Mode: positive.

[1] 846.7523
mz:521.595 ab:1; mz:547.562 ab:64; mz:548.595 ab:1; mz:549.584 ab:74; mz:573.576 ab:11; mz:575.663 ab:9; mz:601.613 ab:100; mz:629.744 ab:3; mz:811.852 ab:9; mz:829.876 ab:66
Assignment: Tentative composition C53H100NO6+. This scan alone may not settle the call. Estimated probability 0.70. RT = 27.2 min

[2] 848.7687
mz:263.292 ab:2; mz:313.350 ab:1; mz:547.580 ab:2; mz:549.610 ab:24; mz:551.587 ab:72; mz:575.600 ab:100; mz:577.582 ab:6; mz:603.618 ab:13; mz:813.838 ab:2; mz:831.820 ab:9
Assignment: Tentative composition C53H102NO6+. This scan alone may not settle the call. RT = 27.8 min

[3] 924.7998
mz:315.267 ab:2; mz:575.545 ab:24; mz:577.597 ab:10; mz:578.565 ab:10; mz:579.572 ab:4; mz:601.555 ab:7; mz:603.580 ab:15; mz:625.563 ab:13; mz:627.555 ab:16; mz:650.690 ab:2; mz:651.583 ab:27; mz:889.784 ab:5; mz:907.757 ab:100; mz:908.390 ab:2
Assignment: Tentative composition C59H106NO6+. RT = 27.5 min

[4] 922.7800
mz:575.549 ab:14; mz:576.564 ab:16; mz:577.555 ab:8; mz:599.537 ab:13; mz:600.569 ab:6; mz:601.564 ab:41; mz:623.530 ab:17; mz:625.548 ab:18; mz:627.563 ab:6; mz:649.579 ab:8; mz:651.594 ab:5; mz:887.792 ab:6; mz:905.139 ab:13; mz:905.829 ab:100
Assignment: Tentative composition C59H104NO6+. This scan alone may not settle the call. RT = 27.1 min

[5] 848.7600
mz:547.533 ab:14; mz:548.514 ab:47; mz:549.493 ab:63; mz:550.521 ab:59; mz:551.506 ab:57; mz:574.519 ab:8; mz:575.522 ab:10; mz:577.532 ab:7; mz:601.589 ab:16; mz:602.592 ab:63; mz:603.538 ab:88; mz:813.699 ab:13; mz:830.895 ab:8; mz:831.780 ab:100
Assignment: Tentative composition C53H100NO6+. Likely class: Glycerolipids. What was isolated is the M+2 isotope of that ion. Estimated probability 0.85. RT = 27.2 min

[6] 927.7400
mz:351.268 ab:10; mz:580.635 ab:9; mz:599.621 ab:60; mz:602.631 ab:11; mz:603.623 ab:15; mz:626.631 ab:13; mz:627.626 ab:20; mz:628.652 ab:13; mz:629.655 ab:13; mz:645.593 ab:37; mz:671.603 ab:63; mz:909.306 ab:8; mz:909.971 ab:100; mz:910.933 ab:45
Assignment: Composition C59H100NaO6+; not identified further. This scan alone may not settle the call. RT = 27.5 min

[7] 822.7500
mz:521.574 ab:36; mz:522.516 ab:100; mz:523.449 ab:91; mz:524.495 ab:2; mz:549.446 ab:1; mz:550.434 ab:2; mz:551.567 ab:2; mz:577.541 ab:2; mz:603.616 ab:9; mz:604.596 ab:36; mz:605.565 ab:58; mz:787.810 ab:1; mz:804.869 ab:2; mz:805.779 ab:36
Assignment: Tentative composition C51H100NO6+. This scan alone may not settle the call. Some main peaks are unassigned, so the spectrum may be mixed. RT = 27.2 min

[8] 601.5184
mz:93.070 ab:18 [C7H9+]; mz:95.085 ab:66 [C7H11+]; mz:97.101 ab:21 [C7H13+]; mz:107.086 ab:15 [C8H11+]; mz:109.101 ab:44 [C8H13+]; mz:121.101 ab:34 [C9H13+]; mz:123.117 ab:25 [C9H15+]; mz:135.117 ab:34 [C10H15+]; mz:137.133 ab:12 [C10H17+]; mz:149.133 ab:20 [C11H17+]; mz:163.148 ab:13 [C12H19+]; mz:263.237 ab:26 [C18H31O+]; mz:265.253 ab:19 [C18H33O+]; mz:601.520 ab:100 [C39H69O4+ (precursor)]
Assignment: C39H69O4+; most likely C39H70O5 as [M+H-H2O]+. No structure assigned. Estimated probability 0.85. RT = 27.7 min

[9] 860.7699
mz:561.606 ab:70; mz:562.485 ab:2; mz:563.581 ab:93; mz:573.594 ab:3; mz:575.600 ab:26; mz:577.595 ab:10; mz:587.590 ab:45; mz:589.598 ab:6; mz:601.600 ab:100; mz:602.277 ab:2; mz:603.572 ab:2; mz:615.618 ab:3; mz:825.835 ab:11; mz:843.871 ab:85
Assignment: Tentative composition C54H102NO6+. This scan alone may not settle the call. RT = 27.5 min

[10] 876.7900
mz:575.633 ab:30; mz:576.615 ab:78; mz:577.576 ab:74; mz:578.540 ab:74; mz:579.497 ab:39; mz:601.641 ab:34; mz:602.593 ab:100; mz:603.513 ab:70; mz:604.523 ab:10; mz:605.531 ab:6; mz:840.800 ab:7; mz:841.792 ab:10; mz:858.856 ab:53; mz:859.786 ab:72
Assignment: Tentative composition C55H104NO6+. What was isolated is the M+2 isotope of that ion. RT = 27.7 min

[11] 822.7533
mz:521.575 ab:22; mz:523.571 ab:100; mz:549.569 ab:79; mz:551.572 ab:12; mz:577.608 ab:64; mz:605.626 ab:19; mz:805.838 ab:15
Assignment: Tentative composition C51H100NO6+. RT = 27.8 min

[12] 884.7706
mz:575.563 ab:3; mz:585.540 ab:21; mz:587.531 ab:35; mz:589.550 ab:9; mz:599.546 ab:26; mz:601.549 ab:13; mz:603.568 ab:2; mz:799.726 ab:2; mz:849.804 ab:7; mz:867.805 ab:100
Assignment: Tentative composition C56H102NO6+. This scan alone may not settle the call. Some main peaks are unassigned, so the spectrum may be mixed. RT = 27.1 min

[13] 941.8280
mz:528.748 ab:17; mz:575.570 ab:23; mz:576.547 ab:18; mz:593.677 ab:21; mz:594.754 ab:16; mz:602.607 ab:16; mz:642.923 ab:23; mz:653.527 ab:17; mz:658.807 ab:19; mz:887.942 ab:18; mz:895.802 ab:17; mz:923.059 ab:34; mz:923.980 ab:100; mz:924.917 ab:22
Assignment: Tentative composition C59H109N2O6+. This ion alone may not settle the call. RT = 27.8 min

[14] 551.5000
mz:95.085 ab:11 [C7H11+]; mz:97.101 ab:4 [C7H13+]; mz:109.101 ab:8 [C8H13+]; mz:111.117 ab:2 [C8H15+]; mz:123.117 ab:6 [C9H15+]; mz:125.133 ab:2 [C9H17+]; mz:137.133 ab:3 [C10H17+]; mz:151.148 ab:2 [C11H19+]; mz:165.164 ab:1 [C12H21+]; mz:221.227 ab:2 [C16H29+]; mz:239.238 ab:15 [C16H31O+]; mz:413.325 ab:2; mz:495.266 ab:1; mz:551.505 ab:100 [C35H67O4+ (precursor)]
Assignment: Composition C35H67O4+; not identified further. Likely class: Glycerolipids. Estimated probability 1.00. RT = 27.9 min

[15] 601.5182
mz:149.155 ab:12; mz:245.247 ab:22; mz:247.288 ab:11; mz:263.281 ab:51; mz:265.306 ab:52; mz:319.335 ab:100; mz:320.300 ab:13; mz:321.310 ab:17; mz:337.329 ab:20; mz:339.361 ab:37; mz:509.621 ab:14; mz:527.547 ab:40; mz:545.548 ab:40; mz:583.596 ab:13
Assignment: Tentative composition C39H69O4+. This scan alone may not settle the call. RT = 27.3 min

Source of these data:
Species: Homo sapiens
Instrument: LTQ Velos ETD
Preparation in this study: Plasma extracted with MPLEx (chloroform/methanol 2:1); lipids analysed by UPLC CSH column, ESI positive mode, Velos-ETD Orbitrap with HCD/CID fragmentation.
Material: blood plasma
Method: LC-MS/MS lipidomics, positive mode
Data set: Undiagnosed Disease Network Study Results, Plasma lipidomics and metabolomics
